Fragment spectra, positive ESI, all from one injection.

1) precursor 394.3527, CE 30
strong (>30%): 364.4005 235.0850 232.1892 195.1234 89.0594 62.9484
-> Tentative composition C21H48NO5+. Much of the strong signal is not assigned to this ion. The spectrum may be mixed. RT 1505 s.

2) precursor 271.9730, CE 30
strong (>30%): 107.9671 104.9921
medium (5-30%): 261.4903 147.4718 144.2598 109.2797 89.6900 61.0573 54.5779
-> Probably not a sample metabolite as such: salt cluster ion, C4H6NO7Na4+. Confidence 0.95. RT 1506 s.

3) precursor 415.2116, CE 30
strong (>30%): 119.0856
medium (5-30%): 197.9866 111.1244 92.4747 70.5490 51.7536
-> Tentative composition C24H31O6+. Confidence 0.89. RT 1506 s.
Ranked candidates: Schizandrin, COc1cc2c(c(OC)c1OC)-c1c(cc(OC)c(OC)c1OC)CC(C)(O)C(C)C2 as [M+H-H2O]+, p=26%; CCc1ccc(C2OC3COC(c4ccc(CC)cc4)OC3C(C(O)CO)O2)cc1 as [M+H]+, p=4%; none of these, p=70%
Assigned peaks: 119.0856 C9H11+

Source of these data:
Organism: Caenorhabditis elegans
Acquired on: Thermo Orbitrap ID-X Tribrid
Run details: method: positive mode lipidomics, C18; medium: NGM plates with OP50, 51 mM NaCl; genotype: osm-8(dr170) mutant; time: day 1 adult; material: whole worms (day 1 adults); sample source: C.Elegans tissue
Data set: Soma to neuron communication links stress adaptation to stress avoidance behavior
